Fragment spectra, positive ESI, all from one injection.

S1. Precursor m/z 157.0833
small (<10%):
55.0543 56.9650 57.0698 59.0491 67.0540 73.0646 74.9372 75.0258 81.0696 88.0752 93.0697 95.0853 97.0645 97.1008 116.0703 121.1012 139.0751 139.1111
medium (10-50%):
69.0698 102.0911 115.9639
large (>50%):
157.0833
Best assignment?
Tentative composition C6H14NaO3+. It comes off at 617 s.

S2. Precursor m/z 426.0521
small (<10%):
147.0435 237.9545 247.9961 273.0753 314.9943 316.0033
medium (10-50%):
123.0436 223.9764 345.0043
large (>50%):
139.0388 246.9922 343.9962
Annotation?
Small ions: 139.0388 C7H7O3+, 123.0436 C7H7O2+. It comes off at 494 s.

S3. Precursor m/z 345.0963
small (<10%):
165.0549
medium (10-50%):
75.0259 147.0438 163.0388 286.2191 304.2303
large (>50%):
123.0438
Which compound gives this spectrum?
Likely formula C18H16O7 ([M+H]+, ion C18H17O7+). Estimated probability 0.86. It comes off at 494 s.
Assigned peaks: m/z 165.0549 C9H9O3+ (C9H8O4 lost); m/z 163.0388 C9H7O3+ (C9H10O4 lost); m/z 147.0438 C9H7O2+ (C9H10O5 lost); m/z 123.0438 C7H7O2+

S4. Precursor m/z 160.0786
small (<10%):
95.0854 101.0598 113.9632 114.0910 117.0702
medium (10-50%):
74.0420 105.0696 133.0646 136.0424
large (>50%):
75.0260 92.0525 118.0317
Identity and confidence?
Tentative composition C7H14NOS+. Estimated probability 0.57. It comes off at 578 s.
Assigned peaks: m/z 118.0317 C4H8NOS+ (C3H6 lost); m/z 114.0910 C6H12NO+ (CH2S lost); m/z 95.0854 C7H11+ (H3NOS lost); m/z 92.0525 C3H10NS+ (C4H4O lost); m/z 75.0260 C3H7S+ (C4H7NO lost)

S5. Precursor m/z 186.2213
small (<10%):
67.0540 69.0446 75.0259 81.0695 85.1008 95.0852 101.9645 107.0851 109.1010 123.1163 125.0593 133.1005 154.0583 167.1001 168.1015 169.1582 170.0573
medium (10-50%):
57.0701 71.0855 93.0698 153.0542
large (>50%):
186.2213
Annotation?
Ion formula C12H28N+; adduct and structure open. It comes off at 572 s.

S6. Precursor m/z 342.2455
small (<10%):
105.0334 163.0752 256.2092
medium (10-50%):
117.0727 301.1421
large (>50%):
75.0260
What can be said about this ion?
Tentative composition C19H36NO2S+. This scan alone may not settle the call. Estimated probability 0.82. It comes off at 624 s.
Assigned peaks: m/z 256.2092 C15H30NS+ (C4H6O2 lost); m/z 163.0752 C10H11O2+ (C9H25NS lost); m/z 117.0727 C6H13S+; m/z 105.0334 C7H5O+; m/z 75.0260 C3H7S+

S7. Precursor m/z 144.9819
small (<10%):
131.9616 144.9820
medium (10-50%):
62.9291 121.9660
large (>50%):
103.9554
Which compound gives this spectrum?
Likely inorganic or metal-containing ion. Estimated probability 0.80. It comes off at 628 s.

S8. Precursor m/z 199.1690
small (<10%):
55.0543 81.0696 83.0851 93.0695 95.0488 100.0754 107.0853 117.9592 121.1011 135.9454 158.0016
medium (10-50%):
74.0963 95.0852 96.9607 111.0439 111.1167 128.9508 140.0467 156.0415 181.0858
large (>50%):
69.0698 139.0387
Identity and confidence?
Likely formula C12H22O2 ([M+H]+, ion C12H23O2+). Some main peaks are unassigned, so the spectrum may be mixed. It comes off at 531 s.

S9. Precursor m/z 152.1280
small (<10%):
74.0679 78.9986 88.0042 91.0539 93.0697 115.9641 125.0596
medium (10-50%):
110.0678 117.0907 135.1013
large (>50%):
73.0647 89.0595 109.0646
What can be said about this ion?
[M+NH4]+ of C6H14O3; best candidate, uncertain: 2-(2-Ethoxyethoxy)ethanol, CCOCCOCCO. Estimated probability 0.51. It comes off at 584 s.
Possible structures for C6H14O3 [M+NH4]+ (probability): 0.51 2-(2-Ethoxyethoxy)ethanol, CCOCCOCCO; 0.49 other
Assigned peaks: m/z 135.1013 C6H15O3+ (NH3 lost); m/z 117.0907 C6H13O2+ (H2O + NH3 lost); m/z 89.0595 C4H9O2+ (C2H9NO lost); m/z 73.0647 C4H9O+ (C2H9NO2 lost)

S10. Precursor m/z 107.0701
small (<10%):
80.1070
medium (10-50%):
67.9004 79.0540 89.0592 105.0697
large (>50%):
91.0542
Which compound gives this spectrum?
Ion formula C4H11O3+; adduct and structure open. Some main peaks are unassigned, so the spectrum may be mixed. It comes off at 532 s.

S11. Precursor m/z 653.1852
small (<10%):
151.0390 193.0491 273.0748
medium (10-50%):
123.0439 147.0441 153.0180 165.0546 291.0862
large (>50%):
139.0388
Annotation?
Tentative composition C33H33O14+. This ion alone may not settle the call. Estimated probability 0.85. It comes off at 495 s.
Assigned peaks: m/z 291.0862 C15H15O6+; m/z 273.0748 C15H13O5+; m/z 193.0491 C10H9O4+; m/z 165.0546 C9H9O3+; m/z 153.0180 C7H5O4+; m/z 151.0390 C8H7O3+; m/z 147.0441 C9H7O2+; m/z 139.0388 C7H7O3+; m/z 123.0439 C7H7O2+

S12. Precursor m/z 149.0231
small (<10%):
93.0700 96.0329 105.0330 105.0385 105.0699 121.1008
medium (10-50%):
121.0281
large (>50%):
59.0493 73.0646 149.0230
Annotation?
Tentative composition C8H5O3+. This spectrum alone may not be enough to confirm it. It comes off at 575 s.

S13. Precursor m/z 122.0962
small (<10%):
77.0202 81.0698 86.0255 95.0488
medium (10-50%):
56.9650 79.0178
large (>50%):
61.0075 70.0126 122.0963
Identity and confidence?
Tentative composition C8H12N+. This ion alone may not settle the call. It comes off at 624 s.

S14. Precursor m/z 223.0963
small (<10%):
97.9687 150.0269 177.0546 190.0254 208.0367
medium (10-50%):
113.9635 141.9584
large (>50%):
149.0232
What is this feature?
[M+H]+ of C12H14O4; best candidate, uncertain: Diethyl phthalate, CCOC(=O)c1ccccc1C(=O)OCC. Estimated probability 0.63. It comes off at 578 s.
Possible structures for C12H14O4 [M+H]+ (probability): 0.63 Diethyl phthalate, CCOC(=O)c1ccccc1C(=O)OCC; 0.37 other
Assigned peaks: m/z 177.0546 C10H9O3+ (C2H6O lost); m/z 149.0232 C8H5O3+ (C4H10O lost)

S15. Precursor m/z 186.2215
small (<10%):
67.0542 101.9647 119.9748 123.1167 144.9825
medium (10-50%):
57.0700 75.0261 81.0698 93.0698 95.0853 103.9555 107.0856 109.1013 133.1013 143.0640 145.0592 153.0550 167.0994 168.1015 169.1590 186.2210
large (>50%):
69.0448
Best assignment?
Tentative composition C12H28N+. This scan alone may not settle the call. Some main peaks are unassigned, so the spectrum may be mixed. It comes off at 620 s.

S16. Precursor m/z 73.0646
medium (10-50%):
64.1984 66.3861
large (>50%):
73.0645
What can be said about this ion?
Tentative composition C4H9O+. This scan alone may not settle the call. It comes off at 651 s.

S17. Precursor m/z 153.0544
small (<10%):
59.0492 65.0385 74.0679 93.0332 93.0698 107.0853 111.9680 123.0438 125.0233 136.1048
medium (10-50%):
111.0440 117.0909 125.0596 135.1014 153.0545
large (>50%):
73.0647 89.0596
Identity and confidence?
Ion formula C8H9O3+; adduct and structure open. Possibly formed in the source. It comes off at 539 s.

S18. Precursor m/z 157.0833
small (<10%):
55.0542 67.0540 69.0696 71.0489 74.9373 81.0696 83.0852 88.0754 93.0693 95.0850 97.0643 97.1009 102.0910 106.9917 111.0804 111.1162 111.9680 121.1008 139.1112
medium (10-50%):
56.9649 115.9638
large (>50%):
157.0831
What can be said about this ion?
Tentative composition C6H14NaO3+. This scan alone may not settle the call. It comes off at 534 s.

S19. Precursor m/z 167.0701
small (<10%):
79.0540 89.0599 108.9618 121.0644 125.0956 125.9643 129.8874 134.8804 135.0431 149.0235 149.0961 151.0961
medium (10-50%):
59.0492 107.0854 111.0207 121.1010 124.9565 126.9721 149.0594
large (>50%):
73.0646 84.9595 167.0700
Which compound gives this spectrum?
Tentative composition C9H11O3+. Possibly formed in the source. It comes off at 583 s.

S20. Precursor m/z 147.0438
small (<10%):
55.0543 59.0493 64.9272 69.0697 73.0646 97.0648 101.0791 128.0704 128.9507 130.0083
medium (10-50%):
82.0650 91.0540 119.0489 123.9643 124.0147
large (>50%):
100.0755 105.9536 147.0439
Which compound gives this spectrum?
Ion formula C9H7O2+; adduct and structure open. Possibly formed in the source. It comes off at 494 s.

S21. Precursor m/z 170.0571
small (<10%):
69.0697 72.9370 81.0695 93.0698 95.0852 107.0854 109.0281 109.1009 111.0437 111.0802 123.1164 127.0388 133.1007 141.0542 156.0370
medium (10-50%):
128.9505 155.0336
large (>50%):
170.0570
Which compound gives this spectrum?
Small ions: 127.0388 C6H7O3+, 111.0437 C6H7O2+, 109.0281 C6H5O2+, 93.0698 C7H9+. Ranked ion formulas (unconfirmed): C4H13NO4P+, score 0.13. It comes off at 519 s.

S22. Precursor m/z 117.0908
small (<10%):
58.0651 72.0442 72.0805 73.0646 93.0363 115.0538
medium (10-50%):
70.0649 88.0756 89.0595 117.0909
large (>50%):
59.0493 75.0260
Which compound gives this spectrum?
The ion at 59.0493 would be the monomer if this is a proton-bound dimer. Neutral losses: C2H4 to 89.0595. Small ions: 89.0595 C4H9O2+, 88.0756 C4H10NO+, 73.0646 C4H9O+, 72.0805 C4H10N+, 72.0442 C3H6NO+, 70.0649 C4H8N+, 59.0493 C3H7O+. It comes off at 576 s.

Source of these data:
Organisms in the study include: Aspergillaceae sp., Meruliaceae sp.
Instrument: Q Exactive Plus
Run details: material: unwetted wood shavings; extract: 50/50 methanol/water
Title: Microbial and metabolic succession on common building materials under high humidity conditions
